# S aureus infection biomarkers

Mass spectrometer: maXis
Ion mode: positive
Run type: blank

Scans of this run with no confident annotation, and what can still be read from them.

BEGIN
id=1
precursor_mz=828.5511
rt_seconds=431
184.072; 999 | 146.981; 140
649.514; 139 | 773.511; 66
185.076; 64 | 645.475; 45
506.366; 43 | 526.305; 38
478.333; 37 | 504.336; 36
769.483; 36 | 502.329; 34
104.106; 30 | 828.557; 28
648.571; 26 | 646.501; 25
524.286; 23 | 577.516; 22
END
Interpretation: Probably PC 40:9, C48H78NO8P, as [M+H]+. Confidence 0.76.
Assigned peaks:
- 773.511: C45H74O8P+
- 828.557: C48H79NO8P+ (precursor)

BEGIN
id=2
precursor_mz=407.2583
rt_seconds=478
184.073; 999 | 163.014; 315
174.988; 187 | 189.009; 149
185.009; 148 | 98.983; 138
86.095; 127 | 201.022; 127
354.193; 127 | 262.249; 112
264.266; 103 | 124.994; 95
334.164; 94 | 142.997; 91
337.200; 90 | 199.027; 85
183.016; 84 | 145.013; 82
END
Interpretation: Low-mass fragments fit 142.997 C5H3O5+, 86.095 C5H12N+.

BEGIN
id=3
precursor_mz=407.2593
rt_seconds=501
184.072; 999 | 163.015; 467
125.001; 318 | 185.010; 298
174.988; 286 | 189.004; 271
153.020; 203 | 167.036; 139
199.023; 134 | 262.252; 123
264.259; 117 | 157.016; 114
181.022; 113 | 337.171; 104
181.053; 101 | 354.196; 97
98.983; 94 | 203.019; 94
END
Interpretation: Unassigned.

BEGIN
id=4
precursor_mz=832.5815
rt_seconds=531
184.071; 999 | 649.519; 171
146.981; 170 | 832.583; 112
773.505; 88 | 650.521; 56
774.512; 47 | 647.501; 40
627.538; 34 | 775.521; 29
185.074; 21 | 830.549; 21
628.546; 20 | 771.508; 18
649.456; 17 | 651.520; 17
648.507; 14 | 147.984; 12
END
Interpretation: Best ion formula, uncertain: C46H84NNaO8P+. Class: Glycerophospholipids. Confidence 0.61.
Assigned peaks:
- 146.981: C2H5NaO4P+
- 773.505: C43H75NaO8P+
- 832.583: C46H84NNaO8P+ (precursor)

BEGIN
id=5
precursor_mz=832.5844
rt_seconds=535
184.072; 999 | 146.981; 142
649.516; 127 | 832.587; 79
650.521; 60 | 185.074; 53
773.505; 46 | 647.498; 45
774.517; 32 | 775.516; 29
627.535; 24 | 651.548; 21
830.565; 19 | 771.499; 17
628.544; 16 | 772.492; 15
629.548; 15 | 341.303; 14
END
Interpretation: Best ion formula, uncertain: C46H84NNaO8P+. Class: Glycerophospholipids. Confidence 0.61.
Assigned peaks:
- 146.981: C2H5NaO4P+
- 773.505: C43H75NaO8P+
- 832.587: C46H84NNaO8P+ (precursor)

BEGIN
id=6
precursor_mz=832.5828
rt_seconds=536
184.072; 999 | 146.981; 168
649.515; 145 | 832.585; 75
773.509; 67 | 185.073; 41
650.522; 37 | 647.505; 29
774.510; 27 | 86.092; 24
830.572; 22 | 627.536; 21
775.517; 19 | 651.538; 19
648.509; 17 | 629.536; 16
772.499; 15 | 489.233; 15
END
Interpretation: Best ion formula, uncertain: C46H84NNaO8P+. Confidence 0.61.
Assigned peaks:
- 146.981: C2H5NaO4P+
- 773.509: C43H75NaO8P+
- 832.585: C46H84NNaO8P+ (precursor)

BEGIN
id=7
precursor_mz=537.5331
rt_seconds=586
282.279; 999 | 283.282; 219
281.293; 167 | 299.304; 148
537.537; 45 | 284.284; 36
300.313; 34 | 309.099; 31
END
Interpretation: [M+H]+ of C34H68N2O2; a weak lead is N-[2-(hexadecanoylamino)ethyl]hexadecanamide, CCCCCCCCCCCCCCCC(=O)NCCNC(=O)CCCCCCCCCCCCCCC or something close to it. Class: Fatty Acyls. Confidence 0.68.
Chance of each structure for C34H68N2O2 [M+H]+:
- N-[2-(hexadecanoylamino)ethyl]hexadecanamide, CCCCCCCCCCCCCCCC(=O)NCCNC(=O)CCCCCCCCCCCCCCC (0.68)
- other (0.32)
Assigned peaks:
- 281.293: C18H37N2+
- 282.279: C18H36NO+
- 299.304: C18H39N2O+
- 537.537: C34H69N2O2+ (precursor)

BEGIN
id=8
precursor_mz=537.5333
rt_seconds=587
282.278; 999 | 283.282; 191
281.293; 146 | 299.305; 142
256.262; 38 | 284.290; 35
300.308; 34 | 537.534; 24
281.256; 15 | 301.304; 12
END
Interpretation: [M+H]+ of C34H68N2O2; a weak lead is N-[2-(hexadecanoylamino)ethyl]hexadecanamide, CCCCCCCCCCCCCCCC(=O)NCCNC(=O)CCCCCCCCCCCCCCC or something close to it. Class: Fatty Acyls. Confidence 0.68.
Chance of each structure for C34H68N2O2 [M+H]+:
- N-[2-(hexadecanoylamino)ethyl]hexadecanamide, CCCCCCCCCCCCCCCC(=O)NCCNC(=O)CCCCCCCCCCCCCCC (0.68)
- other (0.32)
Assigned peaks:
- 281.293: C18H37N2+
- 282.278: C18H36NO+
- 299.305: C18H39N2O+
- 537.534: C34H69N2O2+ (precursor)

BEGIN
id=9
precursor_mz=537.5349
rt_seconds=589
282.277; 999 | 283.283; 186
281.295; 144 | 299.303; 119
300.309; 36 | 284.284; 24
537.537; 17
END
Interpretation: [M+H]+ of C34H68N2O2; a weak lead is N-[2-(hexadecanoylamino)ethyl]hexadecanamide, CCCCCCCCCCCCCCCC(=O)NCCNC(=O)CCCCCCCCCCCCCCC or something close to it. Class: Fatty Acyls. Confidence 0.68.
Chance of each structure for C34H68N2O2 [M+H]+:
- N-[2-(hexadecanoylamino)ethyl]hexadecanamide, CCCCCCCCCCCCCCCC(=O)NCCNC(=O)CCCCCCCCCCCCCCC (0.68)
- other (0.32)
Assigned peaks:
- 281.295: C18H37N2+
- 282.277: C18H36NO+
- 299.303: C18H39N2O+
- 537.537: C34H69N2O2+ (precursor)

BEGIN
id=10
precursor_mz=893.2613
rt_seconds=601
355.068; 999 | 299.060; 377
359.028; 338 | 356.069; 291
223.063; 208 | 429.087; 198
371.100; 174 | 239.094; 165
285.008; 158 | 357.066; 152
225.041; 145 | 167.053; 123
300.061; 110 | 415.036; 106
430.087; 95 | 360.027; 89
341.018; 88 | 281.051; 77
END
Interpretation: Likely siloxane background ion. Confidence 0.95.

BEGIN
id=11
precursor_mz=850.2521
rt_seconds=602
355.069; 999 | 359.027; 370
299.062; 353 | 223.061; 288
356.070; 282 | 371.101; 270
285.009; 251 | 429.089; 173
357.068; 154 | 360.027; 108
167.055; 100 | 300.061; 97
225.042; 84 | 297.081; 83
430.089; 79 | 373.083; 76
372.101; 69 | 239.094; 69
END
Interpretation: Likely siloxane background ion. Confidence 0.95.

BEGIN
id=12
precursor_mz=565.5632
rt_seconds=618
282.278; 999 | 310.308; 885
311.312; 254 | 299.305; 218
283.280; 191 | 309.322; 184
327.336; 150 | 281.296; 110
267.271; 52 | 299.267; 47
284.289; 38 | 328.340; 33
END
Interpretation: Likely N-[2-(hexadecanoylamino)ethyl]octadecanamide, CCCCCCCCCCCCCCCCCC(=O)NCCNC(=O)CCCCCCCCCCCCCCC or a close isomer (C36H72N2O2, [M+H]+). Confidence 0.73.
Chance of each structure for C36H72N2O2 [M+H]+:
- N-[2-(hexadecanoylamino)ethyl]octadecanamide, CCCCCCCCCCCCCCCCCC(=O)NCCNC(=O)CCCCCCCCCCCCCCC (0.73)
- other (0.27)
Assigned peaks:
- 281.296: C18H37N2+
- 282.278: C18H36NO+
- 299.267: C17H35N2O2+
- 299.305: C18H39N2O+
- 309.322: C20H41N2+
- 310.308: C20H40NO+
- 327.336: C20H43N2O+

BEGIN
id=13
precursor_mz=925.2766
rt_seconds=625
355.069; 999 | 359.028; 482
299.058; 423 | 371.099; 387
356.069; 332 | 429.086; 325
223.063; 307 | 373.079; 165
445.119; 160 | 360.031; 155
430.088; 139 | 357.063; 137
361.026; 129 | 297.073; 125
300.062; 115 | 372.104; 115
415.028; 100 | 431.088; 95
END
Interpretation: Likely siloxane background ion. Confidence 0.95.

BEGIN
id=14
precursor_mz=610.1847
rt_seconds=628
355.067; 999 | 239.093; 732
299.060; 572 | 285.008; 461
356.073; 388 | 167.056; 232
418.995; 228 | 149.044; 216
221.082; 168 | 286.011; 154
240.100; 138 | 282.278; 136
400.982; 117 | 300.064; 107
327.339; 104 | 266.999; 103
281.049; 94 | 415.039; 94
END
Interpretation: Likely siloxane background ion. Confidence 0.95.

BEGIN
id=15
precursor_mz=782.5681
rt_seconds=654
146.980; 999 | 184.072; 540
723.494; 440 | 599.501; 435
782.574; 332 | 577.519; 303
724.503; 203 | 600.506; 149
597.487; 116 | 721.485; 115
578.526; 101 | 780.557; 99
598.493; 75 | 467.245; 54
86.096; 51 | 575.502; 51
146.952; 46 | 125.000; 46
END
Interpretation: Probably PC 34:1, C42H82NO8P, as [M+Na]+. Confidence 0.85.
Assigned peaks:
- 86.096: C5H12N+
- 146.980: C2H5NaO4P+
- 723.494: C39H73NaO8P+

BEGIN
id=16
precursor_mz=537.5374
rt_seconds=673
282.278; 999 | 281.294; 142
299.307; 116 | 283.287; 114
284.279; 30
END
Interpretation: [M+H]+ of C34H68N2O2; a weak lead is N-[2-(hexadecanoylamino)ethyl]hexadecanamide, CCCCCCCCCCCCCCCC(=O)NCCNC(=O)CCCCCCCCCCCCCCC or something close to it. Class: Fatty Acyls. Confidence 0.68.
Chance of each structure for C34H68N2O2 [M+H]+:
- N-[2-(hexadecanoylamino)ethyl]hexadecanamide, CCCCCCCCCCCCCCCC(=O)NCCNC(=O)CCCCCCCCCCCCCCC (0.68)
- other (0.32)
Assigned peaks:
- 281.294: C18H37N2+
- 282.278: C18H36NO+
- 299.307: C18H39N2O+

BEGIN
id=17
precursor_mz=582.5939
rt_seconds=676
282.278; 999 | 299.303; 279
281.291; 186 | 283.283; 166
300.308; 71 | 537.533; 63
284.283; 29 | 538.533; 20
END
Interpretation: Likely N-[2-(hexadecanoylamino)ethyl]octadecanamide, CCCCCCCCCCCCCCCCCC(=O)NCCNC(=O)CCCCCCCCCCCCCCC or a close isomer (C36H72N2O2, [M+NH4]+). Confidence 0.71.
Chance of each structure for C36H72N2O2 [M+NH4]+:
- N-[2-(hexadecanoylamino)ethyl]octadecanamide, CCCCCCCCCCCCCCCCCC(=O)NCCNC(=O)CCCCCCCCCCCCCCC (0.71)
- other (0.29)
Assigned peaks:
- 281.291: C18H37N2+
- 282.278: C18H36NO+
- 299.303: C18H39N2O+
- 537.533: C34H69N2O2+

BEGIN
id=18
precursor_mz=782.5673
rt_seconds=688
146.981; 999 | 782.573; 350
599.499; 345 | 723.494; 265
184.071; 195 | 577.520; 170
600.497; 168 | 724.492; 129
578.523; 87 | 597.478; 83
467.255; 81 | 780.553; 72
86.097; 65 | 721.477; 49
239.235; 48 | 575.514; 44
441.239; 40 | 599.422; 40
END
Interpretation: Probably PC 34:1, C42H82NO8P, as [M+Na]+. Confidence 0.84.
Assigned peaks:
- 86.097: C5H12N+
- 146.981: C2H5NaO4P+
- 239.235: C16H31O+
- 441.239: C21H39NaO6P+
- 467.255: C23H41NaO6P+
- 577.520: C37H69O4+
- 600.497: C36H67NNaO4+
- 723.494: C39H73NaO8P+
- 724.492: C38H72NNaO8P+
- 782.573: C42H82NNaO8P+ (precursor)

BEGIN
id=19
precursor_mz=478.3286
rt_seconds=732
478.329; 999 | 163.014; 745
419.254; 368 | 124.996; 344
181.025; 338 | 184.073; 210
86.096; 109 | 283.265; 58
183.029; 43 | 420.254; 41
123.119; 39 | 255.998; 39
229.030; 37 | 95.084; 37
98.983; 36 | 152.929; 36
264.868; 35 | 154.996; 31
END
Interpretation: A weak lead: LPC O-16:2, C24H48NO6P, [M+H]+. Confidence 0.69.
Assigned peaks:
- 86.096: C5H12N+
- 95.084: C7H11+
- 98.983: H4O4P+
- 163.014: C5H8O4P+
- 181.025: C5H10O5P+
- 419.254: C21H40O6P+
- 420.254: C20H39NO6P+
- 478.329: C24H49NO6P+ (precursor)

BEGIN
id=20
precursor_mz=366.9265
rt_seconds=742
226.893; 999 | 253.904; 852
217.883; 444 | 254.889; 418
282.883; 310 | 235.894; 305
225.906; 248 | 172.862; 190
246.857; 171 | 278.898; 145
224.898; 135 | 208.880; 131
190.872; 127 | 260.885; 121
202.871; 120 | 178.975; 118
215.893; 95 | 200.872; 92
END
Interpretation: Likely inorganic or metal-containing ion. Confidence 0.80.

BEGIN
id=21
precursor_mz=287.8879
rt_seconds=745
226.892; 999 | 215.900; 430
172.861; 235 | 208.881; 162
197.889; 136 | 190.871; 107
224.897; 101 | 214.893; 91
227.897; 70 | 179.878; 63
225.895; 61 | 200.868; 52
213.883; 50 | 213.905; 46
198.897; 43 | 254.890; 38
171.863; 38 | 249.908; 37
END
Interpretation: Likely inorganic or metal-containing ion. Confidence 0.80.

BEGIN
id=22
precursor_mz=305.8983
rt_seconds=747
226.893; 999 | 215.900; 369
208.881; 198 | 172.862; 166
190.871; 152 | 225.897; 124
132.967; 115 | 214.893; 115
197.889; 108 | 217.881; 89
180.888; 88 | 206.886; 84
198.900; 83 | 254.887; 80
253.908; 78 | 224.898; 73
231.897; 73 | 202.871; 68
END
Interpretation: Likely inorganic or metal-containing ion. Confidence 0.80.

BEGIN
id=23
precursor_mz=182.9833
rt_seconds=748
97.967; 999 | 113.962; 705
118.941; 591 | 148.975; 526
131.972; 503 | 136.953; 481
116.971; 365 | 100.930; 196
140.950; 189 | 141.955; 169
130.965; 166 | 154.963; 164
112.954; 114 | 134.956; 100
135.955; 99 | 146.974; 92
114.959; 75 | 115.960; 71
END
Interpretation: Likely inorganic or metal-containing ion. Confidence 0.80.
